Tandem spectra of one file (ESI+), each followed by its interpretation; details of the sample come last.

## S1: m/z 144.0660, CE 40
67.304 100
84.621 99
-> Ion formula probably C6H10NO3+. This ion alone may not settle the call. RT = 1087 s

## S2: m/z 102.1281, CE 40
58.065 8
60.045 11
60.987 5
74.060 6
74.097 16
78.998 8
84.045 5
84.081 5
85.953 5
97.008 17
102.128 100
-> C6H16N+; most likely C6H15N as [M+H]+. No structure assigned. The spectrum may be mixed. RT = 1089 s

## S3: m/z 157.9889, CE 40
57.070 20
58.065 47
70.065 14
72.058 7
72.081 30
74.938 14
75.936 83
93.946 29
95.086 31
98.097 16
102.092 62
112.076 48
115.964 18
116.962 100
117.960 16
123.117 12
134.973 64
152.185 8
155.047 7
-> Formula: undetermined. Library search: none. The spectrum may be mixed. RT = 1089 s

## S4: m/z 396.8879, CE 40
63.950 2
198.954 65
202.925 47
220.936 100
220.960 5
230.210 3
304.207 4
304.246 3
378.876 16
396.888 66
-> Likely inorganic or metal-containing ion. The spectrum may be mixed. RT = 1090 s

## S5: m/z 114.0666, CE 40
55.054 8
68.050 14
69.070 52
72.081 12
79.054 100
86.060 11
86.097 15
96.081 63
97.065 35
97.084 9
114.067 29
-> Ion formula probably C4H8N3O+. The call may need more than this one scan. The spectrum may be mixed. RT = 1091 s

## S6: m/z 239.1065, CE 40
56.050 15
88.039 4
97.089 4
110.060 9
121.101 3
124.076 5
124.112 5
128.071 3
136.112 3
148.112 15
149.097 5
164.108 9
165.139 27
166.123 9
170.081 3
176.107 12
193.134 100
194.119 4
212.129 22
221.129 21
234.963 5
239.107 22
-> The ion is C8H19N2O4S+. Much of the strong signal is not assigned to this ion. The spectrum may be mixed. RT = 1091 s

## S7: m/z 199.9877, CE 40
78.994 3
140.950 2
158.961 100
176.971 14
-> Ion formula probably C3H8NO5P2+. RT = 1091 s.
Peaks:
  m/z 158.961 CH5O5P2+

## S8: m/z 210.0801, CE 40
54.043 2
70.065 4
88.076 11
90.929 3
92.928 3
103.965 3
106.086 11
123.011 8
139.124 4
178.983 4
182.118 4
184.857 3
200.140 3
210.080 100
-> Ion formula probably C7H16NO4S+. The call may need more than this one scan. RT = 1094 s.
Peaks:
  m/z 70.065 C4H8N+
  m/z 88.076 C4H10NO+
  m/z 106.086 C4H12NO2+
  m/z 123.011 C3H7O3S+
  m/z 210.080 C7H16NO4S+ (precursor)
Candidates, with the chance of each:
  3-[bis(2-hydroxyethyl)amino]propane-1-sulfonic acid, O=S(=O)(O)CCCN(CCO)CCO as [M+H-H2O]+: 14%
  3[N-Morpholino]propane sulfonic acid, O=S(=O)(O)CCCN1CCOCC1 as [M+H]+: 3%
  none of these: 83%

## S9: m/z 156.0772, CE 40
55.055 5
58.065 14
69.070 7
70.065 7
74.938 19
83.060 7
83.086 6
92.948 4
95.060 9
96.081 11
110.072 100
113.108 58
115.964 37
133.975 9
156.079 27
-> Ion formula probably C6H10N3O2+. The call may need more than this one scan. The spectrum may be mixed. RT = 1094 s

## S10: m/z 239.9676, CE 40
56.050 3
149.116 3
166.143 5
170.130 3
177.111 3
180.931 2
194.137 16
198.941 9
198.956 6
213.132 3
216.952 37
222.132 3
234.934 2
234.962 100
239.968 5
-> Likely inorganic or metal-containing ion. The spectrum may be mixed. RT = 1096 s

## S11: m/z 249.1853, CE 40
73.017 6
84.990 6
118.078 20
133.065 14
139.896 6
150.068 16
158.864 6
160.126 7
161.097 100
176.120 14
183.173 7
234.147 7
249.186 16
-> C16H25O2+; most likely C16H24O2 as [M+H]+. No structure assigned. RT = 1099 s.
Peaks:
  m/z 118.078 C9H10+•
  m/z 133.065 C9H9O+
  m/z 150.068 C9H10O2+•
  m/z 161.097 C11H13O+
  m/z 176.120 C12H16O+•
  m/z 249.186 C16H25O2+ (precursor)

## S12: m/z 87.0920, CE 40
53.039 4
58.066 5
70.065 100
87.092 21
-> C4H11N2+; most likely C4H10N2 as [M+H]+. No structure assigned. RT = 1100 s.
Peaks:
  m/z 58.066 C3H8N+
  m/z 70.065 C4H8N+
  m/z 87.092 C4H11N2+ (precursor)
Candidates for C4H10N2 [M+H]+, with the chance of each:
  2-methylprop-1-ene-1,1-diamine, CC(C)=C(N)N: 7%
  1-imino-2-methylpropan-2-amine, CC(C)(N)C=N: 4%
  but-3-ene-1,1-diamine, C=CCC(N)N: 4%
  2-(methylideneamino)propan-2-amine, C=NC(C)(C)N: 4%
  pyrrolidin-3-amine, NC1CCNC1: 3%
  none of these: 78%

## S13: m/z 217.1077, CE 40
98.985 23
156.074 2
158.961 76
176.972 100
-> The ion is C10H17O5+. This ion alone may not settle the call. Much of the strong signal is not assigned to this ion. RT = 1100 s

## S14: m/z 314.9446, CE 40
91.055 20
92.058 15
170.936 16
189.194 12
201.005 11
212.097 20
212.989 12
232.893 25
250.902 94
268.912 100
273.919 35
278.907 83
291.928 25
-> Likely inorganic or metal-containing ion. RT = 1100 s

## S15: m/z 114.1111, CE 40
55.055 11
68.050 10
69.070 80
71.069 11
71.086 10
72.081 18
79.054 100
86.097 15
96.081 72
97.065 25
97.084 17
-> The ion is C6H13N2+. The selected precursor is its M+1 isotope peak. The spectrum may be mixed. RT = 1106 s

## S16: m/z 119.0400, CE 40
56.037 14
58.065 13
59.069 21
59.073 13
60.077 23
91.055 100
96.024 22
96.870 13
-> By mass alone: 58.065 C3H8N+. Formula: undetermined. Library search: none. RT = 1106 s

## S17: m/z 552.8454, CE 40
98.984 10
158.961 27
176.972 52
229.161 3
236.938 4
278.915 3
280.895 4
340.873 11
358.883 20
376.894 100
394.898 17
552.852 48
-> Likely inorganic or metal-containing ion. RT = 1110 s

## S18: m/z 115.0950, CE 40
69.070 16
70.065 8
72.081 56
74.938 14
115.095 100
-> C6H12NO+; most likely C6H11NO as [M+H]+. No structure assigned. The selected precursor is its M+1 isotope peak. The spectrum may be mixed. RT = 1110 s

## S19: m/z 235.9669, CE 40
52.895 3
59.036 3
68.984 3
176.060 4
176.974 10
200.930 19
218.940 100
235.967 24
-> Likely inorganic or metal-containing ion. A better scan would help confirm this. RT = 1111 s

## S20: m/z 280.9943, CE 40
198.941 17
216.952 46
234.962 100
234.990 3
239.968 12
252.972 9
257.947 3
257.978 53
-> Likely inorganic or metal-containing ion. RT = 1112 s

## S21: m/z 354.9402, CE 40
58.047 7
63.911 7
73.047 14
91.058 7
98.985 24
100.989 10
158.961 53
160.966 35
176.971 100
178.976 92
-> Likely inorganic or metal-containing ion. RT = 1112 s

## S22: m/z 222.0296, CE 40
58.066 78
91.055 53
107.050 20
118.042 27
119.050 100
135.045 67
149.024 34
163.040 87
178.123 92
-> By mass alone: 58.066 C3H8N+. Formula: undetermined. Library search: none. The spectrum may be mixed. RT = 1114 s

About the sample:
Mass spectrometer: Thermo Q Exactive HF-X Orbitrap
Run details: method: positive ion data-dependent MS/MS; run type: pooled QC; material: Blood (serum); chromatography: HILIC; SeQuant ZIC- pHILIC (150 x 2.1mm,5um)
Study: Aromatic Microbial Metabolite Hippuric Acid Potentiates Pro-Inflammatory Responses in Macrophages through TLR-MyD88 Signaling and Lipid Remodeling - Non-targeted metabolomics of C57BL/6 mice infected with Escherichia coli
